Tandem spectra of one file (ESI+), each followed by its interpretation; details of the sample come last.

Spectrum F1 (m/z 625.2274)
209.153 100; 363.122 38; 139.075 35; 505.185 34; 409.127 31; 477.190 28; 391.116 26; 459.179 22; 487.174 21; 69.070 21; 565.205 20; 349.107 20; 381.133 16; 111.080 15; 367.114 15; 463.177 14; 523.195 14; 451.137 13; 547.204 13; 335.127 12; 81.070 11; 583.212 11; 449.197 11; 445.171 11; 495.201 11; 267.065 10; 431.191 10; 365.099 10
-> Ion C33H37O12+, likely [M+H]+ of C33H36O12; structure open. (p = 0.74). Eluted at 5.9 min.
Fragment ions: m/z 69.070 C5H9+; m/z 81.070 C6H9+; m/z 111.080 C7H11O+; m/z 139.075 C8H11O2+; m/z 209.153 C13H21O2+; m/z 267.065 C16H11O4+; m/z 335.127 C21H19O4+; m/z 349.107 C21H17O5+; m/z 363.122 C22H19O5+; m/z 381.133 C22H21O6+; m/z 391.116 C23H19O6+; m/z 409.127 C23H21O7+; m/z 445.171 C20H29O11+ (C13H8O lost); m/z 449.197 C27H29O6+ (C6H8O6 lost); m/z 451.137 C25H23O8+ (C8H14O4 lost); m/z 459.179 C28H27O6+ (C5H10O6 lost); m/z 477.190 C28H29O7+ (C5H8O5 lost); m/z 487.174 C29H27O7+ (C4H10O5 lost); m/z 495.201 C28H31O8+ (C5H6O4 lost); m/z 505.185 C29H29O8+ (C4H8O4 lost); m/z 523.195 C29H31O9+ (C4H6O3 lost); m/z 565.205 C31H33O10+ (C2H4O2 lost)

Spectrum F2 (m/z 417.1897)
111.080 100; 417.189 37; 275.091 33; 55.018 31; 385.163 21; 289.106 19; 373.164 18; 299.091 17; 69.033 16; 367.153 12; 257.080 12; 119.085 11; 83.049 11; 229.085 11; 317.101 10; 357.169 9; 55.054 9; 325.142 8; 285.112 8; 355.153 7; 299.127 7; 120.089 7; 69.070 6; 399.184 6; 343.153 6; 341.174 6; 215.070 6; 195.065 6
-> Ion C23H29O7+, likely [M+H]+ of C23H28O7; structure open. (p = 0.81). Eluted at 5.9 min.
Fragment ions: m/z 55.018 C3H3O+; m/z 55.054 C4H7+; m/z 69.033 C4H5O+; m/z 69.070 C5H9+; m/z 83.049 C5H7O+; m/z 111.080 C7H11O+; m/z 119.085 C9H11+; m/z 195.065 C10H11O4+; m/z 215.070 C13H11O3+; m/z 229.085 C14H13O3+ (C9H16O4 lost); m/z 257.080 C15H13O4+ (C8H16O3 lost); m/z 275.091 C15H15O5+ (C8H14O2 lost); m/z 285.112 C17H17O4+ (C6H12O3 lost); m/z 289.106 C16H17O5+ (C7H12O2 lost); m/z 299.091 C17H15O5+ (C6H14O2 lost); m/z 299.127 C18H19O4+ (C5H10O3 lost); m/z 317.101 C17H17O6+ (C6H12O lost); m/z 325.142 C20H21O4+ (C3H8O3 lost); m/z 341.174 C21H25O4+ (C2H4O3 lost); m/z 343.153 C20H23O5+ (C3H6O2 lost); m/z 355.153 C21H23O5+ (C2H6O2 lost); m/z 357.169 C21H25O5+ (C2H4O2 lost); m/z 367.153 C22H23O5+ (CH6O2 lost); m/z 373.164 C21H25O6+ (C2H4O lost); m/z 385.163 C22H25O6+ (CH4O lost); m/z 417.189 C23H29O7+ precursor

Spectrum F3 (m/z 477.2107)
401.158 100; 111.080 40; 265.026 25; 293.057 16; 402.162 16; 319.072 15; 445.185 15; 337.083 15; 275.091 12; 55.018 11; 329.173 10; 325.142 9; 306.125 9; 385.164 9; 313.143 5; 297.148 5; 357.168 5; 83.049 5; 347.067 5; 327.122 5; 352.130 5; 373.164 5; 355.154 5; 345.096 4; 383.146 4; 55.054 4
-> Ion C25H33O9+, likely [M+H]+ of C25H32O9; structure open. (p = 0.83). Eluted at 5.9 min.
Fragment ions: m/z 55.018 C3H3O+; m/z 55.054 C4H7+; m/z 83.049 C5H7O+; m/z 111.080 C7H11O+; m/z 275.091 C15H15O5+; m/z 297.148 C19H21O3+ (C6H12O6 lost); m/z 313.143 C19H21O4+ (C6H12O5 lost); m/z 325.142 C20H21O4+ (C5H12O5 lost); m/z 327.122 C19H19O5+ (C6H14O4 lost); m/z 329.173 C20H25O4+ (C5H8O5 lost); m/z 345.096 C18H17O7+ (C7H16O2 lost); m/z 355.154 C21H23O5+ (C4H10O4 lost); m/z 357.168 C21H25O5+ (C4H8O4 lost); m/z 373.164 C21H25O6+ (C4H8O3 lost); m/z 385.164 C22H25O6+ (C3H8O3 lost); m/z 401.158 C22H25O7+ (C3H8O2 lost); m/z 445.185 C24H29O8+ (CH4O lost)

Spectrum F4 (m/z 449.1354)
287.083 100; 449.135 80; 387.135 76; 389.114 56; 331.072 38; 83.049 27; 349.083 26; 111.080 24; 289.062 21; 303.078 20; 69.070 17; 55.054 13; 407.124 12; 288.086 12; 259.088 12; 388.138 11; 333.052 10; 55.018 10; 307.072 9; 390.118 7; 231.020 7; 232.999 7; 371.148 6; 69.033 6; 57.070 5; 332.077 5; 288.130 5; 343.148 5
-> Mass differences fit C2H2O to 407.124, C2H4O2 to 389.114, C6H10O4 to 303.078, C6H10O5 to 287.083. Small ions: 111.080 C7H11O+, 83.049 C5H7O+, 69.070 C5H9+, 69.033 C4H5O+, 57.070 C4H9+, 55.054 C4H7+, 55.018 C3H3O+. Eluted at 6.0 min.

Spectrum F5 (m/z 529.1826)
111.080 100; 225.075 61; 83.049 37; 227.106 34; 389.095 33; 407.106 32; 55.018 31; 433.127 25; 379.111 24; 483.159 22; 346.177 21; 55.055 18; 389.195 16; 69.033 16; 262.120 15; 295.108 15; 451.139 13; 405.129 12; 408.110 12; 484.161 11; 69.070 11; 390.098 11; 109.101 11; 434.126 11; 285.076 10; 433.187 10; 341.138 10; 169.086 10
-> Mass differences fit CH3NO to 484.161. Small ions: 111.080 C7H11O+, 109.101 C8H13+, 83.049 C5H7O+, 69.070 C5H9+, 69.033 C4H5O+, 55.055 C4H7+, 55.018 C3H3O+. Eluted at 6.0 min.

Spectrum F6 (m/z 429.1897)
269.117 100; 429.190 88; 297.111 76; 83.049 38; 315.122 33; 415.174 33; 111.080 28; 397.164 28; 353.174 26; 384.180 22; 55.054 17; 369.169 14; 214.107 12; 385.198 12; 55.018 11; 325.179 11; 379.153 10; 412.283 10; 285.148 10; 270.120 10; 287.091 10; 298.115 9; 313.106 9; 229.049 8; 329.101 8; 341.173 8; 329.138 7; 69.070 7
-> Best ion formula, uncertain: C24H29O7+. (p = 0.79). Eluted at 6.1 min.
Fragment ions: m/z 55.018 C3H3O+; m/z 55.054 C4H7+; m/z 69.070 C5H9+; m/z 83.049 C5H7O+; m/z 111.080 C7H11O+; m/z 229.049 C13H9O4+; m/z 269.117 C17H17O3+ (C7H12O4 lost); m/z 285.148 C18H21O3+ (C6H8O4 lost); m/z 287.091 C16H15O5+ (C8H14O2 lost); m/z 297.111 C18H17O4+ (C6H12O3 lost); m/z 313.106 C18H17O5+ (C6H12O2 lost); m/z 315.122 C18H19O5+ (C6H10O2 lost); m/z 325.179 C21H25O3+ (C3H4O4 lost); m/z 329.101 C18H17O6+ (C6H12O lost); m/z 329.138 C19H21O5+ (C5H8O2 lost); m/z 341.173 C21H25O4+ (C3H4O3 lost); m/z 353.174 C22H25O4+ (C2H4O3 lost); m/z 369.169 C22H25O5+ (C2H4O2 lost); m/z 379.153 C23H23O5+ (CH6O2 lost); m/z 397.164 C23H25O6+ (CH4O lost); m/z 415.174 C23H27O7+ (CH2 lost); m/z 429.190 C24H29O7+ precursor

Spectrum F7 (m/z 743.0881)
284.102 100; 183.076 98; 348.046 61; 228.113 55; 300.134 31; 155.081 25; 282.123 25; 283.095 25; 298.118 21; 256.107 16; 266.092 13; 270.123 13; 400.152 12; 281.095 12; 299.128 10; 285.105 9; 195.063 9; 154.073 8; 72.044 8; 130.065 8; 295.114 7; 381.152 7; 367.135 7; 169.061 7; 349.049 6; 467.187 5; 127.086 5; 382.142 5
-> Small ions: 169.061 C7H9N2O3+, 155.081 C7H11N2O2+, 130.065 C9H8N+, 127.086 C6H11N2O+, 72.044 C3H6NO+. Eluted at 6.1 min.

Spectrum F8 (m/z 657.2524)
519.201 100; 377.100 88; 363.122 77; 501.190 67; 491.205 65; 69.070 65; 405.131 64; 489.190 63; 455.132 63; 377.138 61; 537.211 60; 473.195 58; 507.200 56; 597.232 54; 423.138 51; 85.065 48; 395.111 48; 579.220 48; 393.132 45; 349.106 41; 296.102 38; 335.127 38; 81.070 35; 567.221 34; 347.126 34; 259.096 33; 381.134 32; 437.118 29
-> Ion C34H41O13+, likely [M+H]+ of C34H40O13; structure open. (p = 0.82). Eluted at 6.2 min.
Fragment ions: m/z 69.070 C5H9+; m/z 81.070 C6H9+; m/z 85.065 C5H9O+; m/z 259.096 C15H15O4+; m/z 335.127 C21H19O4+; m/z 347.126 C22H19O4+; m/z 349.106 C21H17O5+; m/z 363.122 C22H19O5+; m/z 377.100 C22H17O6+; m/z 377.138 C23H21O5+; m/z 381.134 C22H21O6+; m/z 393.132 C23H21O6+; m/z 395.111 C22H19O7+; m/z 405.131 C24H21O6+; m/z 455.132 C24H23O9+; m/z 473.195 C29H29O6+ (C5H12O7 lost); m/z 489.190 C29H29O7+ (C5H12O6 lost); m/z 491.205 C29H31O7+ (C5H10O6 lost); m/z 507.200 C29H31O8+ (C5H10O5 lost); m/z 519.201 C30H31O8+ (C4H10O5 lost); m/z 537.211 C30H33O9+ (C4H8O4 lost); m/z 567.221 C31H35O10+ (C3H6O3 lost); m/z 579.220 C32H35O10+ (C2H6O3 lost); m/z 597.232 C32H37O11+ (C2H4O2 lost)

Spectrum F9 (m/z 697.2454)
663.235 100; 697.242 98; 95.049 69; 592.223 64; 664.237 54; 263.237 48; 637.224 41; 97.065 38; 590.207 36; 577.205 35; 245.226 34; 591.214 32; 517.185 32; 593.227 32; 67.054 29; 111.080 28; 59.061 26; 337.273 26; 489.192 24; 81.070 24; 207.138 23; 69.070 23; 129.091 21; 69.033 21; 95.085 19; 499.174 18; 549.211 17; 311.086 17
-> Mass differences fit C2H4O2 to 637.224. Small ions: 129.091 C7H13O2+, 111.080 C7H11O+, 97.065 C6H9O+, 95.085 C7H11+, 95.049 C6H7O+, 81.070 C6H9+, 69.070 C5H9+, 69.033 C4H5O+, 67.054 C5H7+, 59.061 C2H7N2+. Eluted at 6.2 min.

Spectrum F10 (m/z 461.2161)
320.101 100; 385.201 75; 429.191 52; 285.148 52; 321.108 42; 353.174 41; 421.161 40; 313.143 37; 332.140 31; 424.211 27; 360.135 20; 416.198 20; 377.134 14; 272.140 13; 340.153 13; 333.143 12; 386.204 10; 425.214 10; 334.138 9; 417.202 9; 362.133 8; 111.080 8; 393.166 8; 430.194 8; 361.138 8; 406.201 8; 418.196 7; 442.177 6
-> Ion C25H33O8+, likely [M+H]+ of C25H32O8; structure open. A better scan would help confirm this. (p = 0.79). Eluted at 6.2 min.
Fragment ions: m/z 111.080 C7H11O+; m/z 272.140 C17H20O3+•; m/z 285.148 C18H21O3+ (C7H12O5 lost); m/z 313.143 C19H21O4+ (C6H12O4 lost); m/z 332.140 C22H20O3+•; m/z 353.174 C22H25O4+ (C3H8O4 lost); m/z 360.135 C23H20O4+•; m/z 385.201 C23H29O5+ (C2H4O3 lost); m/z 429.191 C24H29O7+ (CH4O lost)

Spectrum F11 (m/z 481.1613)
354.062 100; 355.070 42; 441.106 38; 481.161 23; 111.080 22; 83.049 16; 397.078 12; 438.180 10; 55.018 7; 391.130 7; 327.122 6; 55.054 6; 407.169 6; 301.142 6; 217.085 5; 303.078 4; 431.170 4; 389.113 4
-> The ion is C24H30ClO8+. A better scan would help confirm this. Some main peaks are unassigned, so the spectrum may be mixed. Eluted at 6.2 min.

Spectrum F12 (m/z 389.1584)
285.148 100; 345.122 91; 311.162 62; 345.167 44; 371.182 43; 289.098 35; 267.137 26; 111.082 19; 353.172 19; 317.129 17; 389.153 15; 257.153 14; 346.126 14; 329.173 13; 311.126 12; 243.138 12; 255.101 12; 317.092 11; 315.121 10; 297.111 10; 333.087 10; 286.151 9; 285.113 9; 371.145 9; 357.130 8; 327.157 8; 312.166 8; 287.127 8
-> The ion is C21H25O7+. Eluted at 6.2 min.

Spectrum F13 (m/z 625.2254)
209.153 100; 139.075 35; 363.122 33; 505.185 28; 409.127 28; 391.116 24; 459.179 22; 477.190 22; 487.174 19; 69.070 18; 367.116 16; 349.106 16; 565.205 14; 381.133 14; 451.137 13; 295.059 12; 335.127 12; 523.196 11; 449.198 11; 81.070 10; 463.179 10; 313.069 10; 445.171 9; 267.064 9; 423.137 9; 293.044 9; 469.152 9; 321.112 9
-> Ion C33H37O12+, likely [M+H]+ of C33H36O12; structure open. (p = 0.74). Eluted at 6.3 min.
Fragment ions: m/z 69.070 C5H9+; m/z 81.070 C6H9+; m/z 139.075 C8H11O2+; m/z 209.153 C13H21O2+; m/z 267.064 C16H11O4+; m/z 293.044 C17H9O5+; m/z 295.059 C17H11O5+; m/z 313.069 C17H13O6+; m/z 321.112 C20H17O4+; m/z 335.127 C21H19O4+; m/z 349.106 C21H17O5+; m/z 363.122 C22H19O5+; m/z 367.116 C21H19O6+; m/z 381.133 C22H21O6+; m/z 391.116 C23H19O6+; m/z 409.127 C23H21O7+; m/z 445.171 C20H29O11+ (C13H8O lost); m/z 451.137 C25H23O8+ (C8H14O4 lost); m/z 459.179 C28H27O6+ (C5H10O6 lost); m/z 477.190 C28H29O7+ (C5H8O5 lost); m/z 487.174 C29H27O7+ (C4H10O5 lost); m/z 505.185 C29H29O8+ (C4H8O4 lost); m/z 523.196 C29H31O9+ (C4H6O3 lost); m/z 565.205 C31H33O10+ (C2H4O2 lost)

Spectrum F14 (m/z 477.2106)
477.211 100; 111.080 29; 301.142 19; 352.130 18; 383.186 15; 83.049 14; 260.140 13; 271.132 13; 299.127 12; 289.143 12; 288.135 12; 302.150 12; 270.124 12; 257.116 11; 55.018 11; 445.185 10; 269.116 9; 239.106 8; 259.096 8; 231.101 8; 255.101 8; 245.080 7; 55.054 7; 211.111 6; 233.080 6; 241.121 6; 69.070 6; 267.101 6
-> Best ion formula, uncertain: C25H33O9+. (p = 0.60). Eluted at 6.3 min.
Fragment ions: m/z 55.018 C3H3O+; m/z 55.054 C4H7+; m/z 69.070 C5H9+; m/z 83.049 C5H7O+; m/z 111.080 C7H11O+; m/z 211.111 C15H15O+; m/z 231.101 C14H15O3+; m/z 233.080 C13H13O4+; m/z 239.106 C16H15O2+; m/z 241.121 C16H17O2+; m/z 245.080 C14H13O4+; m/z 255.101 C16H15O3+; m/z 257.116 C16H17O3+; m/z 259.096 C15H15O4+; m/z 260.140 C16H20O3+•; m/z 267.101 C17H15O3+; m/z 269.116 C17H17O3+; m/z 270.124 C17H18O3+•; m/z 271.132 C17H19O3+; m/z 288.135 C17H20O4+•; m/z 289.143 C17H21O4+ (C8H12O5 lost); m/z 299.127 C18H19O4+ (C7H14O5 lost); m/z 301.142 C18H21O4+ (C7H12O5 lost); m/z 302.150 C18H22O4+•; m/z 383.186 C23H27O5+ (C2H6O4 lost); m/z 445.185 C24H29O8+ (CH4O lost); m/z 477.211 C25H33O9+ precursor

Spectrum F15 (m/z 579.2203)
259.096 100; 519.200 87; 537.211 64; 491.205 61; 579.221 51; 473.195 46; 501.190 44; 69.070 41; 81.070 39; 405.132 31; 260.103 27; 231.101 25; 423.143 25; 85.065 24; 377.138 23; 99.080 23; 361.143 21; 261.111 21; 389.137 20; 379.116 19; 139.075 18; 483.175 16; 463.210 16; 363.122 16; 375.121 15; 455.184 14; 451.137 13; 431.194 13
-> Ion C32H35O10+, likely [M+H]+ of C32H34O10; structure open. (p = 0.73). Eluted at 6.3 min.
Fragment ions: m/z 69.070 C5H9+; m/z 81.070 C6H9+; m/z 85.065 C5H9O+; m/z 99.080 C6H11O+; m/z 139.075 C8H11O2+; m/z 231.101 C14H15O3+; m/z 259.096 C15H15O4+; m/z 260.103 C15H16O4+•; m/z 261.111 C15H17O4+; m/z 361.143 C23H21O4+; m/z 363.122 C22H19O5+; m/z 375.121 C23H19O5+; m/z 377.138 C23H21O5+; m/z 379.116 C22H19O6+; m/z 389.137 C24H21O5+ (C8H14O5 lost); m/z 405.132 C24H21O6+ (C8H14O4 lost); m/z 423.143 C24H23O7+ (C8H12O3 lost); m/z 451.137 C25H23O8+ (C7H12O2 lost); m/z 455.184 C29H27O5+ (C3H8O5 lost); m/z 463.210 C28H31O6+ (C4H4O4 lost); m/z 473.195 C29H29O6+ (C3H6O4 lost); m/z 491.205 C29H31O7+ (C3H4O3 lost); m/z 501.190 C30H29O7+ (C2H6O3 lost); m/z 519.200 C30H31O8+ (C2H4O2 lost); m/z 537.211 C30H33O9+ (C2H2O lost); m/z 579.221 C32H35O10+ precursor

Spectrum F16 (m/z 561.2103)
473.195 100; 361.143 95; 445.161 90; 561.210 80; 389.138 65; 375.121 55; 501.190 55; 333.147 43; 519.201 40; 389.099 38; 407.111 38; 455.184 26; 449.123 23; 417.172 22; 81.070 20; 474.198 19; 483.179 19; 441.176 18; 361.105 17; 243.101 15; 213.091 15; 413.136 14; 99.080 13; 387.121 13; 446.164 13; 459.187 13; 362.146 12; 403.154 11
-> Best ion formula, uncertain: C32H33O9+. This ion alone may not settle the call. (p = 0.77). Eluted at 6.3 min.
Fragment ions: m/z 81.070 C6H9+; m/z 99.080 C6H11O+; m/z 213.091 C14H13O2+; m/z 243.101 C15H15O3+; m/z 333.147 C22H21O3+; m/z 361.143 C23H21O4+; m/z 375.121 C23H19O5+ (C9H14O4 lost); m/z 387.121 C24H19O5+ (C8H14O4 lost); m/z 389.138 C24H21O5+ (C8H12O4 lost); m/z 403.154 C25H23O5+ (C7H10O4 lost); m/z 407.111 C23H19O7+ (C9H14O2 lost); m/z 413.136 C26H21O5+ (C6H12O4 lost); m/z 449.123 C25H21O8+ (C7H12O lost); m/z 455.184 C29H27O5+ (C3H6O4 lost); m/z 473.195 C29H29O6+ (C3H4O3 lost); m/z 483.179 C30H27O6+ (C2H6O3 lost); m/z 501.190 C30H29O7+ (C2H4O2 lost); m/z 519.201 C30H31O8+ (C2H2O lost); m/z 561.210 C32H33O9+ precursor

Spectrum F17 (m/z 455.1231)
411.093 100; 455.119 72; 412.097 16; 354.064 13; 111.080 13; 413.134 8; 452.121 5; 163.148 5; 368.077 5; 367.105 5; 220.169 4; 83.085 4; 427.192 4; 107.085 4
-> Small ions: 163.148 C12H19+, 111.080 C7H11O+. Eluted at 6.4 min.

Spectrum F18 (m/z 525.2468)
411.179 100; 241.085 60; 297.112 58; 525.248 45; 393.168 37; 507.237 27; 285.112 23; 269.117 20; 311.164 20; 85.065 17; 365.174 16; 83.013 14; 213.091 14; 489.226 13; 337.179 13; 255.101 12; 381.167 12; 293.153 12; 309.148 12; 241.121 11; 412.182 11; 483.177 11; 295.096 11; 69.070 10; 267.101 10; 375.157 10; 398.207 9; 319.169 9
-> Ranked ion formulas (unconfirmed): C30H37O8+, score 0.88. Under C30H37O8+: fragment formulas: 507.237 C30H35O7+, 489.226 C30H33O6+, 411.179 C24H27O6+, 393.168 C24H25O5+, 381.167 C23H25O5+, 375.157 C24H23O4+, 365.174 C23H25O4+, 337.179 C22H25O3+, 319.169 C22H23O2+, 311.164 C20H23O3+, 309.148 C20H21O3+, 297.112 C18H17O4+, 295.096 C18H15O4+, 293.153 C20H21O2+, 285.112 C17H17O4+, 269.117 C17H17O3+, 267.101 C17H15O3+, 255.101 C16H15O3+, 241.121 C16H17O2+, 241.085 C15H13O3+, 213.091 C14H13O2+, 85.065 C5H9O+, 83.013 C4H3O2+, 69.070 C5H9+. Mass differences fit H2O to 507.237, 2 H2O to 489.226. Eluted at 6.4 min.

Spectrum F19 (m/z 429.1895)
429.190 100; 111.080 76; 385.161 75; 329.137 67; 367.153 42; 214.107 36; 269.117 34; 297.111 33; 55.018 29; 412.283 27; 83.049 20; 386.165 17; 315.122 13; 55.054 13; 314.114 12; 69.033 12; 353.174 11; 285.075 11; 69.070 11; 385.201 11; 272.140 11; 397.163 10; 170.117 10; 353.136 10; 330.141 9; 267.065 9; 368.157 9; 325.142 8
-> Ion C24H29O7+, likely [M+H]+ of C24H28O7; structure open. (p = 0.77). Eluted at 6.5 min.
Fragment ions: m/z 55.018 C3H3O+; m/z 55.054 C4H7+; m/z 69.033 C4H5O+; m/z 69.070 C5H9+; m/z 83.049 C5H7O+; m/z 111.080 C7H11O+; m/z 267.065 C16H11O4+ (C8H18O3 lost); m/z 269.117 C17H17O3+ (C7H12O4 lost); m/z 272.140 C17H20O3+•; m/z 285.075 C16H13O5+ (C8H16O2 lost); m/z 297.111 C18H17O4+ (C6H12O3 lost); m/z 314.114 C18H18O5+•; m/z 315.122 C18H19O5+ (C6H10O2 lost); m/z 325.142 C20H21O4+ (C4H8O3 lost); m/z 329.137 C19H21O5+ (C5H8O2 lost); m/z 353.136 C21H21O5+ (C3H8O2 lost); m/z 353.174 C22H25O4+ (C2H4O3 lost); m/z 367.153 C22H23O5+ (C2H6O2 lost); m/z 385.201 C23H29O5+ (CO2 lost); m/z 397.163 C23H25O6+ (CH4O lost); m/z 429.190 C24H29O7+ precursor

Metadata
Organism or sample type: Alternaria
MS platform: Q Exactive
Method: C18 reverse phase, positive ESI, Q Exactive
Material: fungal culture extract
Extract: ethyl acetate
Time: 3 weeks
Title: Chemical and Genetic Fungal Diversity
Keywords: LCMS, ALTERNARIA
Repository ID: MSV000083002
